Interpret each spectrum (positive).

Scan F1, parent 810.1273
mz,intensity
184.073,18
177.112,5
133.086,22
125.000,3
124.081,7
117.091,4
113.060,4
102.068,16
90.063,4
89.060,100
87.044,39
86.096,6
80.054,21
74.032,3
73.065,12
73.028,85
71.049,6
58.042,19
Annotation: Small ions: 89.060 C4H9O2+, 87.044 C4H7O2+, 86.096 C5H12N+, 73.028 C3H5O2+. tR 3.8 min. CE 40.

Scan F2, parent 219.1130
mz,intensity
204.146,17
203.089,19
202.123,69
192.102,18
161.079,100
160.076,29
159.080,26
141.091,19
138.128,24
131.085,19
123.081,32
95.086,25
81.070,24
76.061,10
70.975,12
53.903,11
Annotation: Tentative composition C12H15N2O2+. Some main peaks are unassigned, so the spectrum may be mixed. tR 3.5 min. CE 40.

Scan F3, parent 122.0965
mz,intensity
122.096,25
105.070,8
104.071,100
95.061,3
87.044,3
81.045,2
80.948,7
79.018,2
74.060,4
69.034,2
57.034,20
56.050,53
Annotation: Composition C8H12N+; not identified further. The spectrum may be mixed. tR 5.2 min. CE 40.

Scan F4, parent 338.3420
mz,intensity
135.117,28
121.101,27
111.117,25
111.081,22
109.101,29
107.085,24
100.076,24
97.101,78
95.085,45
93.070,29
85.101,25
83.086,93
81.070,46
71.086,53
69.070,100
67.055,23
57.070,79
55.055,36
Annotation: C22H44NO+; most likely C22H43NO as [M+H]+. No structure assigned. Likely class: Fatty Acyls. Estimated probability 0.88. tR 3.0 min. CE 40.
Peak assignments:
- 55.055 C4H7+
- 57.070 C4H9+
- 67.055 C5H7+
- 69.070 C5H9+
- 71.086 C5H11+
- 81.070 C6H9+
- 83.086 C6H11+
- 85.101 C6H13+
- 93.070 C7H9+
- 95.085 C7H11+
- 97.101 C7H13+
- 100.076 C5H10NO+
- 107.085 C8H11+
- 109.101 C8H13+
- 111.081 C7H11O+
- 111.117 C8H15+
- 121.101 C9H13+
- 135.117 C10H15+

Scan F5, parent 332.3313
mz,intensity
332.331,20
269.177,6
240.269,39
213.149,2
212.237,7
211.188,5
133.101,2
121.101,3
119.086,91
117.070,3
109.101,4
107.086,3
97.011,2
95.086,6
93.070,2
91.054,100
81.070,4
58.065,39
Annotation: Tentative composition C23H42N+. Estimated probability 0.79. tR 3.8 min. CE 40.
Peak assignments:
- 58.065 C3H8N+
- 91.054 C7H7+
- 95.086 C7H11+
- 119.086 C9H11+
- 212.237 C14H30N+
- 240.269 C16H34N+
- 332.331 C23H42N+ (precursor)
Possible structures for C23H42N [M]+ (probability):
- dodecyl-[(4-ethylphenyl)methyl]-dimethylazanium, CCCCCCCCCCCC[N+](C)(C)Cc1ccc(CC)cc1, p=0.27
- Benzyl-dimethyl-tetradecylammonium, CCCCCCCCCCCCCC[N+](C)(C)Cc1ccccc1, p=0.08
- dodecyl-dimethyl-(1-phenylpropan-2-yl)azanium, CCCCCCCCCCCC[N+](C)(C)C(C)Cc1ccccc1, p=0.06
- none of these, p=0.59

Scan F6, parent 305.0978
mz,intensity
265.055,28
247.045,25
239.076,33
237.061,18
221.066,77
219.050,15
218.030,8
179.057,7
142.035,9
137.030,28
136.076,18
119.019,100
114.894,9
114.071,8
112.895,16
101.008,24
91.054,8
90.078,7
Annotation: Small ions: 136.076 C8H10NO+, 91.054 C7H7+. tR 8.5 min. CE 40.

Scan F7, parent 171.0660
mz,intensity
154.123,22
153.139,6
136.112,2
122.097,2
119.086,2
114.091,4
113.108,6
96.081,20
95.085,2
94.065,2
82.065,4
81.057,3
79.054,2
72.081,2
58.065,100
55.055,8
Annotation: Small ions: 55.055 C4H7+. The spectrum may be mixed. tR 5.6 min. CE 40.

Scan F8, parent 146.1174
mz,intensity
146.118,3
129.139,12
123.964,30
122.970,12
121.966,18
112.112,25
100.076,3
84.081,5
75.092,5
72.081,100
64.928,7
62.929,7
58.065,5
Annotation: Tentative composition C7H16NO2+. The call may need more than this one scan. Estimated probability 0.80. The spectrum may be mixed. tR 4.4 min. CE 40.
Peak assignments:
- 58.065 C3H8N+
- 72.081 C4H10N+
- 84.081 C5H10N+
- 146.118 C7H16NO2+ (precursor)

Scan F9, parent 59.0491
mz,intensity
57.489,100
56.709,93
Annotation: Tentative composition C3H7O+. May be an in-source fragment. Some main peaks are unassigned, so the spectrum may be mixed. tR 3.4 min. CE 40.

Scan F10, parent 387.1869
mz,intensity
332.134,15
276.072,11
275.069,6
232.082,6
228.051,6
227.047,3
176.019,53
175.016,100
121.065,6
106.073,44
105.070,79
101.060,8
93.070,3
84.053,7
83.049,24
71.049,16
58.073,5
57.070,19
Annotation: Small ions: 121.065 C8H9O+, 105.070 C8H9+, 101.060 C5H9O2+, 57.070 C4H9+. tR 3.2 min. CE 40.

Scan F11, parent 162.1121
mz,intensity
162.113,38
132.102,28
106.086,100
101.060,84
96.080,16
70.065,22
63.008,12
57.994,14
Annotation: Tentative composition C7H16NO3+. Estimated probability 0.63. tR 6.7 min. CE 40.
Peak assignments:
- 63.008 CH3O3+
- 70.065 C4H8N+
- 96.080 C6H10N+
- 101.060 C5H9O2+
- 106.086 C4H12NO2+
- 132.102 C6H14NO2+
- 162.113 C7H16NO3+ (precursor)

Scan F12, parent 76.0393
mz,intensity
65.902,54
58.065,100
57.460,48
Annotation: Tentative composition C2H6NO2+. A better scan would help confirm this. Some main peaks are unassigned, so the spectrum may be mixed. tR 6.0 min. CE 40.

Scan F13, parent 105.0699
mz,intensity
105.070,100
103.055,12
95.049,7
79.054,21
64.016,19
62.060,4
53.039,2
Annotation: Composition C8H9+; not identified further. The spectrum may be mixed. tR 3.2 min. CE 40.

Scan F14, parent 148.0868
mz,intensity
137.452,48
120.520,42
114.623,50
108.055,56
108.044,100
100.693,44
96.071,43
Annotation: Tentative composition C8H10N3+. A better scan would help confirm this. Some main peaks are unassigned, so the spectrum may be mixed. tR 1.4 min. CE 40.

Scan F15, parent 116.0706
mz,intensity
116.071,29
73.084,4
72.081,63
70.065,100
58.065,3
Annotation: [M+H]+ of C5H9NO2; best candidate, uncertain: Proline, O=C(O)C1CCCN1. Estimated probability 0.61. tR 0.1 min. CE 40.
Peak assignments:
- 70.065 C4H8N+
- 72.081 C4H10N+
- 116.071 C5H10NO2+ (precursor)
Possible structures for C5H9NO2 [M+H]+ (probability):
- Proline, O=C(O)C1CCCN1, p=0.61
- 2-imino-3-methylbutanoic acid, CC(C)C(=N)C(=O)O, p=0.05
- 2-iminopentanoic acid, CCCC(=N)C(=O)O, p=0.04
- none of these, p=0.30

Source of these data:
Source: Mus musculus
MS platform: Thermo Q Exactive Plus Orbitrap
Dose: 20 ng/mL
Treatment: IL-4
Time: 16 hours
Genotype: wild type
Material: bone marrow-derived macrophages
Run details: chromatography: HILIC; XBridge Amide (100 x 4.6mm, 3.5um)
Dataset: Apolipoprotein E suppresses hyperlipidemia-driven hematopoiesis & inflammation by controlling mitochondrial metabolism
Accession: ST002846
